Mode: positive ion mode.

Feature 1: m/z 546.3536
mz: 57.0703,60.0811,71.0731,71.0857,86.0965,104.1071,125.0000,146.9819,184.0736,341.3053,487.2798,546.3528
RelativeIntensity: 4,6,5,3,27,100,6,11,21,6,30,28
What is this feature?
Ion C26H54NNaO7P+, likely [M+Na]+ of C26H54NO7P; structure open. Class: Glycerophospholipids. RT 199 s.
Peak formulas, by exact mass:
m/z 546.3528 C26H54NNaO7P+ precursor
m/z 487.2798 C23H45NaO7P+ loss of C3H9N
m/z 341.3053 C21H41O3+
m/z 146.9819 C2H5NaO4P+
m/z 104.1071 C5H14NO+
m/z 86.0965 C5H12N+
m/z 60.0811 C3H10N+
m/z 57.0703 C4H9+

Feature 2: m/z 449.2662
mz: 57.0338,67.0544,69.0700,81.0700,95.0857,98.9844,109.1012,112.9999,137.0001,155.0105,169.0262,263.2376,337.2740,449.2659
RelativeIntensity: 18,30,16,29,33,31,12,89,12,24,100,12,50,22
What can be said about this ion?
Tentatively CCCCCC=CCC=CCCCCCCCC(=O)OCC(O)COP(=O)(O)OC or a related isomer (C22H41O7P, [M+H]+). RT 199 s.
Peak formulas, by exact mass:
m/z 449.2659 C22H42O7P+ precursor
m/z 337.2740 C21H37O3+ loss of CH5O4P
m/z 263.2376 C18H31O+ loss of C4H11O6P
m/z 169.0262 C4H10O5P+
m/z 155.0105 C3H8O5P+
m/z 137.0001 C3H6O4P+
m/z 112.9999 CH6O4P+
m/z 109.1012 C8H13+
m/z 98.9844 H4O4P+
m/z 95.0857 C7H11+
m/z 81.0700 C6H9+
m/z 69.0700 C5H9+
m/z 67.0544 C5H7+
m/z 57.0338 C3H5O+
Possible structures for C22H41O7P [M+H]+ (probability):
CCCCCC=CCC=CCCCCCCCC(=O)OCC(O)COP(=O)(O)OC (51%)
CCCCCC=CCC=CCCCCCCCC(=O)OC(CO)COP(=O)(O)OC (in silico) (4%)
not listed (45%)

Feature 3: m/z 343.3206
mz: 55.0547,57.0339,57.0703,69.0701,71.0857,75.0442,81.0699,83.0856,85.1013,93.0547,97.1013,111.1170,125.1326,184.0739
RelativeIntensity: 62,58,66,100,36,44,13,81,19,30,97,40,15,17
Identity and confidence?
Probably MG O-18:1, C21H42O3, as [M+H]+. RT 198 s.
Peak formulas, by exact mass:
m/z 125.1326 C9H17+
m/z 111.1170 C8H15+
m/z 97.1013 C7H13+
m/z 93.0547 C3H9O3+
m/z 85.1013 C6H13+
m/z 83.0856 C6H11+
m/z 81.0699 C6H9+
m/z 75.0442 C3H7O2+
m/z 71.0857 C5H11+
m/z 69.0701 C5H9+
m/z 57.0703 C4H9+
m/z 57.0339 C3H5O+
m/z 55.0547 C4H7+

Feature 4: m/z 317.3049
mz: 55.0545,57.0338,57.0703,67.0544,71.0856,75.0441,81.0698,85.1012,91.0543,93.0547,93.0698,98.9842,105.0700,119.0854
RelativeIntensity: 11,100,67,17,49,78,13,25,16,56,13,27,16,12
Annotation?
Tentatively the lipid MG O-16:0 (C19H40O3, [M+H]+). RT 197 s.
Peak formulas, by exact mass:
m/z 93.0698 C7H9+
m/z 93.0547 C3H9O3+
m/z 85.1012 C6H13+
m/z 81.0698 C6H9+
m/z 75.0441 C3H7O2+
m/z 71.0856 C5H11+
m/z 67.0544 C5H7+
m/z 57.0703 C4H9+
m/z 57.0338 C3H5O+
m/z 55.0545 C4H7+

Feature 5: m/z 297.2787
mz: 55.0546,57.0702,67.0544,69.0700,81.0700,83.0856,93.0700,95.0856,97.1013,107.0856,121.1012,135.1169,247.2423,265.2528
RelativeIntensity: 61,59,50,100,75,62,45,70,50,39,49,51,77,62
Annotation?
Tentatively the lipid FA 18:1 methyl ester (C19H36O2, [M+H]+). RT 195 s.
Peak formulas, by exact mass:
m/z 265.2528 C18H33O+ loss of CH4O
m/z 247.2423 C18H31+ loss of CH6O2
m/z 135.1169 C10H15+ loss of C9H22O2
m/z 121.1012 C9H13+ loss of C10H24O2
m/z 107.0856 C8H11+ loss of C11H26O2
m/z 97.1013 C7H13+
m/z 95.0856 C7H11+
m/z 93.0700 C7H9+
m/z 83.0856 C6H11+
m/z 81.0700 C6H9+
m/z 69.0700 C5H9+
m/z 67.0544 C5H7+
m/z 57.0702 C4H9+
m/z 55.0546 C4H7+

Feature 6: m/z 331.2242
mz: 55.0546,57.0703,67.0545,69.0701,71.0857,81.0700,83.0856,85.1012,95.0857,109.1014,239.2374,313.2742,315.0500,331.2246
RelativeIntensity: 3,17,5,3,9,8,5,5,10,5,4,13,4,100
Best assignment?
Ion formula probably C19H32NaO3+. RT 191 s.
Peak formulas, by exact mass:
m/z 331.2246 C19H32NaO3+ precursor
m/z 239.2374 C16H31O+ loss of C3HNaO2
m/z 109.1014 C8H13+
m/z 95.0857 C7H11+
m/z 85.1012 C6H13+
m/z 83.0856 C6H11+
m/z 81.0700 C6H9+
m/z 71.0857 C5H11+
m/z 69.0701 C5H9+
m/z 67.0545 C5H7+
m/z 57.0703 C4H9+
m/z 55.0546 C4H7+

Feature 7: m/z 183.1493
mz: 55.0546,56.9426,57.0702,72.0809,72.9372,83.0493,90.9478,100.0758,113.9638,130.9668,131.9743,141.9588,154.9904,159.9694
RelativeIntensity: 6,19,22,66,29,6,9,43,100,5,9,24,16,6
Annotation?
Reads as inorganic or metal-containing ion. RT 193 s.

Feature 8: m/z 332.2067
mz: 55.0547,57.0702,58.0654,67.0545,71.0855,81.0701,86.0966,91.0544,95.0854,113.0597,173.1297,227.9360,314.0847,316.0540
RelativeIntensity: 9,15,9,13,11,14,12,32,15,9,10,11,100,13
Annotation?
Ion formula probably C16H30NO6+. A better scan would help confirm this. RT 200 s.

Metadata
Instrument: Q Exactive
Preparation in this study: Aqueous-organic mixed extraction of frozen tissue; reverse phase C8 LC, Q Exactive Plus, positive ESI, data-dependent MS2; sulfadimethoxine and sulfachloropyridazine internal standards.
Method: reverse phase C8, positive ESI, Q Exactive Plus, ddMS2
Run type: pooled QC
Title: Mice GIMap Large-Intestine Positive
